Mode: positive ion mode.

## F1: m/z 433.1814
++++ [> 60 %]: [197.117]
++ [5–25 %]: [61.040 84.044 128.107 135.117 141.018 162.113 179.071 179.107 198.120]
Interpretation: C18H29N2O10+; most likely C18H28N2O10 as [M+H]+. No structure assigned. Class: Carboxylic acids and derivatives. This scan alone may not settle the call. (p = 0.77). Eluted at 2.4 min.
Fragment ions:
m/z 84.044 C4H6NO+
m/z 128.107 C7H14NO+
m/z 135.117 C10H15+
m/z 141.018 C6H5O4+
m/z 162.113 C7H16NO3+
m/z 179.071 C10H11O3+
m/z 179.107 C11H15O2+
m/z 197.117 C11H17O3+

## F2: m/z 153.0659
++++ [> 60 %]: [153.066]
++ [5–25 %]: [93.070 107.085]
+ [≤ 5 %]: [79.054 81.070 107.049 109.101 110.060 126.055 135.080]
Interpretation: Composition C7H9N2O2+; not identified further. Eluted at 2.4 min.

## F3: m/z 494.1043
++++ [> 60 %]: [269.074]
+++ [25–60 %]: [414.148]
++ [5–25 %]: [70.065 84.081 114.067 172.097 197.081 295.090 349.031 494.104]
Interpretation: C21H24N3O7S2+; most likely C21H23N3O7S2 as [M+H]+. No structure assigned. (p = 0.78). Eluted at 2.4 min.
Fragment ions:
m/z 70.065 C4H8N+
m/z 84.081 C5H10N+
m/z 114.067 C4H8N3O+
m/z 172.097 C8H14NO3+
m/z 197.081 C10H13O4+
m/z 269.074 C15H13N2OS+
m/z 295.090 C17H15N2OS+
m/z 349.031 C15H13N2O4S2+
m/z 414.148 C21H24N3O4S+
m/z 494.104 precursor

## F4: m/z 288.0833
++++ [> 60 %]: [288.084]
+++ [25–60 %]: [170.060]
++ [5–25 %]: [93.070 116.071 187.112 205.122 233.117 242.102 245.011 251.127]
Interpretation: [M+Na]+ of C13H15NO5, probably N-Phenylacetylglutamic acid, O=C(O)CCC(NC(=O)Cc1ccccc1)C(=O)O. This scan alone may not settle the call. (p = 0.74). Eluted at 2.4 min.
Fragment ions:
m/z 93.070 C7H9+
m/z 116.071 C5H10NO2+
m/z 170.060 C11H8NO+
m/z 288.084 precursor
Chance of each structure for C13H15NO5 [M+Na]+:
0.74 N-Phenylacetylglutamic acid, O=C(O)CCC(NC(=O)Cc1ccccc1)C(=O)O
0.26 other

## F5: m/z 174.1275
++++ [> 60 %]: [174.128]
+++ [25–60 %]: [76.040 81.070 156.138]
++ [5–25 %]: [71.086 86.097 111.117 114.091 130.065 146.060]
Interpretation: Composition C12H16N+; not identified further. Eluted at 2.3 min.

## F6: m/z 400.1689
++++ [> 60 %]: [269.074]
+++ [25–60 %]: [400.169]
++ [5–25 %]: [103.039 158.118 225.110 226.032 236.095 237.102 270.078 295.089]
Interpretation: Tentatively 7-Hydroxy Quetiapine, OCCOCCN1CCN(C2=Nc3ccc(O)cc3Sc3ccccc32)CC1 (C21H25N3O3S, [M+H]+). Class: Benzothiazepines. (p = 0.66). Eluted at 2.4 min.
Fragment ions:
m/z 103.039 C4H7O3+
m/z 158.118 C8H16NO2+
m/z 225.110 C10H15N3O3+•
m/z 226.032 C13H8NOS+
m/z 237.102 C15H13N2O+
m/z 269.074 C15H13N2OS+
m/z 295.089 C17H15N2OS+
m/z 400.169 precursor
Chance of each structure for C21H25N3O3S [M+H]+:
0.66 7-Hydroxy Quetiapine, OCCOCCN1CCN(C2=Nc3ccc(O)cc3Sc3ccccc32)CC1
0.06 Quetiapine Sulfoxide, [O-][S+]1c2ccccc2N=C(N2CCN(CCOCCO)CC2)c2ccccc21
0.04 OCCOCCN1CCN(C2=Nc3cc(O)ccc3Sc3ccccc32)CC1
0.24 other

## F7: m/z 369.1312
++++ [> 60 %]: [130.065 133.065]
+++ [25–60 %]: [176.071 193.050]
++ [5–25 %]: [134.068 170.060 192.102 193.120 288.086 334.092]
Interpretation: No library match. Formula: undetermined. Small ions: 130.065 C9H8N+. Eluted at 2.4 min.

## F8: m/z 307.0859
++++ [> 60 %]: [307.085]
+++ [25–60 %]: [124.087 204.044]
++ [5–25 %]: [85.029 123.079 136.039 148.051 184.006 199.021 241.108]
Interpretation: Tentatively Cc1cc(C)nc(NS(=O)(=O)c2ccc(NC=O)cc2)n1 (C13H14N4O3S, [M+H]+). Class: Benzene and substituted derivatives. (p = 0.69). Eluted at 2.4 min.
Fragment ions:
m/z 85.029 C4H5O2+
m/z 123.079 C6H9N3+•
m/z 124.087 C6H10N3+
m/z 136.039 C7H6NO2+
m/z 148.051 C7H6N3O+
m/z 184.006 C7H6NO3S+
m/z 204.044 C6H10N3O3S+
m/z 241.108 C13H13N4O+
m/z 307.085 precursor
Chance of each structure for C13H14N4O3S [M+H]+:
0.69 Cc1cc(C)nc(NS(=O)(=O)c2ccc(NC=O)cc2)n1
0.31 other

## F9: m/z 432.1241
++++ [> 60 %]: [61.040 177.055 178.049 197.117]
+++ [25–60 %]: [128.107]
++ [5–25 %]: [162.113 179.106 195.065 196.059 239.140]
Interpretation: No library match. Formula: undetermined. Small ions: 162.113 C7H16NO3+, 128.107 C7H14NO+. Eluted at 2.4 min.

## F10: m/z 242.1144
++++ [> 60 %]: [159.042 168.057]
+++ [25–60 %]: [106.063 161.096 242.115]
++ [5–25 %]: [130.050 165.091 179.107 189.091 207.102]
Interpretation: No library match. Tentative formulas, best first: C8H21NO5P+ 0.13. Small ions: 130.050 C5H8NO3+. Eluted at 2.4 min.

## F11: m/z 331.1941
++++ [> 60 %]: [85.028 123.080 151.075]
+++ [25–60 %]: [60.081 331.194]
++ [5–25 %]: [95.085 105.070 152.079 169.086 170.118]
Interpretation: A weak lead: CAR 9:2;O2, C16H27NO6, [M+H]+. The selected precursor is its M+1 isotope peak. (p = 0.67). Eluted at 2.4 min.

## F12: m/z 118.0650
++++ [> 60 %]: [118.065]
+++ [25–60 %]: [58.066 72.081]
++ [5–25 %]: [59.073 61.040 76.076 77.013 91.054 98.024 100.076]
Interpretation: Tentative composition C8H8N+. Eluted at 2.4 min.

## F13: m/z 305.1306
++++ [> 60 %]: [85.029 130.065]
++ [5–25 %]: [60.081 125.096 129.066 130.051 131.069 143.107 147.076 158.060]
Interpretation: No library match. Formula: undetermined. Small ions: 147.076 C5H11N2O3+, 130.065 C9H8N+, 129.066 C5H9N2O2+, 125.096 C8H13O+, 85.029 C4H5O2+, 60.081 C3H10N+. Eluted at 2.3 min.

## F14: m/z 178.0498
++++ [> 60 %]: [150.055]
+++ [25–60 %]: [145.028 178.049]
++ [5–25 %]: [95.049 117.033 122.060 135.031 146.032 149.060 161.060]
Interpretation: C9H8NO3+; most likely C9H7NO3 as [M+H]+. No structure assigned. (p = 0.78). Eluted at 2.3 min.
Fragment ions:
m/z 95.049 C6H7O+
m/z 117.033 C8H5O+
m/z 122.060 C7H8NO+
m/z 150.055 C8H8NO2+
m/z 178.049 precursor
Chance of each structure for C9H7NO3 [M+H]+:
0.18 5-Methoxyisatin, COc1ccc2c(c1)C(=O)C(=O)N2
0.82 other

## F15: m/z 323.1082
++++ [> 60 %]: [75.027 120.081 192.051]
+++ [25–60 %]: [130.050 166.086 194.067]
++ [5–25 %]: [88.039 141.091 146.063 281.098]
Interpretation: C12H23N2O4S2+; most likely C12H22N2O4S2 as [M+H]+. No structure assigned. Class: Carboxylic acids and derivatives. This scan alone may not settle the call. (p = 0.87). Eluted at 2.4 min.
Fragment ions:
m/z 75.027 C3H7S+
m/z 88.039 C3H6NO2+
m/z 120.081 C8H10N+
m/z 130.050 C5H8NO3+
m/z 141.091 C8H13O2+
m/z 146.063 C6H12NOS+
m/z 166.086 C9H12NO2+
m/z 192.051 C7H14NOS2+
m/z 194.067 C7H16NOS2+
m/z 281.098 C10H21N2O3S2+
Chance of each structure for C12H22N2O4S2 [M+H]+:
0.11 CSCCNC(=O)CC(C)SCC(NC(C)=O)C(=O)O (in silico)
0.89 other

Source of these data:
Species: Homo sapiens
Instrument: Q Exactive
Material: urine
Method: C18 RP-UHPLC, positive mode, Q Exactive
Data set: IIN - Seed Urine Data
Tags: Urine, Diabetes, Human
